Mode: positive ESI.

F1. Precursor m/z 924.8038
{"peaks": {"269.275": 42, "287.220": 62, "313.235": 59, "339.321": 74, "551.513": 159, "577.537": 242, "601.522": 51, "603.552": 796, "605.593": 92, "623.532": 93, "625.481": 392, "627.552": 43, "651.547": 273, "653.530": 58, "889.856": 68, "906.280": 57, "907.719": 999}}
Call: The ion is C59H106NO6+. RT 1664 s.

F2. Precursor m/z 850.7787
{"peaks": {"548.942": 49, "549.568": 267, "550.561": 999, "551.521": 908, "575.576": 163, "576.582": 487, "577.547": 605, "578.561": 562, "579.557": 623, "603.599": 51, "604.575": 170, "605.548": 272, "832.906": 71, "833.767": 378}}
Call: Ion formula probably C53H102NO6+. The selected precursor is its M+2 isotope peak. RT 1664 s.

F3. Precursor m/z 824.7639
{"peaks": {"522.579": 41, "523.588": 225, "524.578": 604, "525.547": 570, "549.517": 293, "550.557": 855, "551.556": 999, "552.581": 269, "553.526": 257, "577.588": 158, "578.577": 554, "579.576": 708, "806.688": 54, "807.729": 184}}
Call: Ion formula probably C51H100NO6+. The selected precursor is its M+2 isotope peak. RT 1665 s.

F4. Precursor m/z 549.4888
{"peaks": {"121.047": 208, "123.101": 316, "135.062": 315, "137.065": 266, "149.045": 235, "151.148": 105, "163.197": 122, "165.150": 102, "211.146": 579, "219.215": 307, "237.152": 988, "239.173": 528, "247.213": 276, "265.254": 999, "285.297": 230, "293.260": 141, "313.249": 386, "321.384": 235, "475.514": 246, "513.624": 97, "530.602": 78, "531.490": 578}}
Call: Ion formula probably C35H65O4+. Much of the strong signal is not assigned to this ion. RT 1666 s.

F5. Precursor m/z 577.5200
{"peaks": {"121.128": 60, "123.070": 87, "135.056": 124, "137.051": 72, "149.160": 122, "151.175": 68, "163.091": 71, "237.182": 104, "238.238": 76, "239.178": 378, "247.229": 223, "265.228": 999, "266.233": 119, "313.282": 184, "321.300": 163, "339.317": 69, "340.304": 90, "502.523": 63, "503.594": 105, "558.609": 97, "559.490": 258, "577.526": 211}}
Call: The ion is C37H69O4+. A better scan would help confirm this. Much of the strong signal is not assigned to this ion. RT 1667 s.

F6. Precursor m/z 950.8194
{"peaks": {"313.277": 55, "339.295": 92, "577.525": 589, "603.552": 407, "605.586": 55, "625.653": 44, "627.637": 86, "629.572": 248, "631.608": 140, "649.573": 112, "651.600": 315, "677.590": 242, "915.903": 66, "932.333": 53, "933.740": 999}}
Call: Fragments: 629.572 C38H77O6+, 603.552 C43H71O+. Ion formula probably C61H108NO6+. RT 1668 s.

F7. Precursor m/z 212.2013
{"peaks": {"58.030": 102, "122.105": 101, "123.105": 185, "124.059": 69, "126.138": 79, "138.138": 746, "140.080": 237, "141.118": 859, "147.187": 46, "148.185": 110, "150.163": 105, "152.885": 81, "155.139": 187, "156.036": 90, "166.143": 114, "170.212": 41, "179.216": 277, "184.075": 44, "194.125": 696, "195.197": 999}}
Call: Ion formula probably C13H26NO+. A better scan would help confirm this. Much of the strong signal is not assigned to this ion. RT 1670 s.

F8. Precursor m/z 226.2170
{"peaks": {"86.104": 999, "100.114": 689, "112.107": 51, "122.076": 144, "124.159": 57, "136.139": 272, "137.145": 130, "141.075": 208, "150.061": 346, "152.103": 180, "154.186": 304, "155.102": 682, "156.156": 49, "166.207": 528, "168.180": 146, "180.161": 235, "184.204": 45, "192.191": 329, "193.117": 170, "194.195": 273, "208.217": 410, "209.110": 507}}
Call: Ion formula probably C14H28NO+. A better scan would help confirm this. Much of the strong signal is not assigned to this ion. RT 1670 s.

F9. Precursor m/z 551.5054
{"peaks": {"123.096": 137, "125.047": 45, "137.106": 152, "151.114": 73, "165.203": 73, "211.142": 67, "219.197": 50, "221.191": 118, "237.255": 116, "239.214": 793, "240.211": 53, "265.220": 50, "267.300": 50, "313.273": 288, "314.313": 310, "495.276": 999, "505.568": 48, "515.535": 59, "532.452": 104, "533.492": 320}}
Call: Ion formula probably C35H67O4+. Much of the strong signal is not assigned to this ion. RT 1671 s.

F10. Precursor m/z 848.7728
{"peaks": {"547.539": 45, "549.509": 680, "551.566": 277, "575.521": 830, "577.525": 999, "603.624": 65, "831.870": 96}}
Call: Ion formula probably C53H102NO6+. RT 1671 s.

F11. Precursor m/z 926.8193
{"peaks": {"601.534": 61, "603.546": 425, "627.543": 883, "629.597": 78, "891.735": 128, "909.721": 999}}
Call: The ion is C59H108NO6+. A better scan would help confirm this. RT 1672 s.

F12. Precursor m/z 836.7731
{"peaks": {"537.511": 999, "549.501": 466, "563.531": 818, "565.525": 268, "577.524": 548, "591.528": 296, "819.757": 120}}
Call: Ion formula probably C52H102NO6+. RT 1672 s.

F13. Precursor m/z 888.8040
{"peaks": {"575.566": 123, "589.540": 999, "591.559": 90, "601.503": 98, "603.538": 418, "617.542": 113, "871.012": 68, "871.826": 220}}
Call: The ion is C56H106NO6+. RT 1675 s.

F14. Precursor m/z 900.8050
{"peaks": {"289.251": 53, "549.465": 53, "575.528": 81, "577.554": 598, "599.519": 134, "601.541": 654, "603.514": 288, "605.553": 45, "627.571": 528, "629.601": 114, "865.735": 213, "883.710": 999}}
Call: Fragment formulas: 605.553 C39H73O4+, 601.541 C36H73O6+, 575.528 C34H71O6+. Ion formula probably C57H106NO6+. RT 1677 s.

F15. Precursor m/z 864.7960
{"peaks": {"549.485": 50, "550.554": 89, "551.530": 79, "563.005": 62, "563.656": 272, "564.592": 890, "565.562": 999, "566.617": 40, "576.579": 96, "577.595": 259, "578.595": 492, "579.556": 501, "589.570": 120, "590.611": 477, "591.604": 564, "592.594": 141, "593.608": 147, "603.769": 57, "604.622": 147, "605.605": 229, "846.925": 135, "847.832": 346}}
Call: Ion formula probably C54H104NO6+. The selected precursor is its M+2 isotope peak. RT 1678 s.

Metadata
Sample origin: Homo sapiens
Mass spectrometer: LTQ Orbitrap Velos
Sample: strain: HEK293T-ACE2; time: 24 h; material: cells; treatment: SARS-CoV-2 infection (USA-WA1/2020)
Study: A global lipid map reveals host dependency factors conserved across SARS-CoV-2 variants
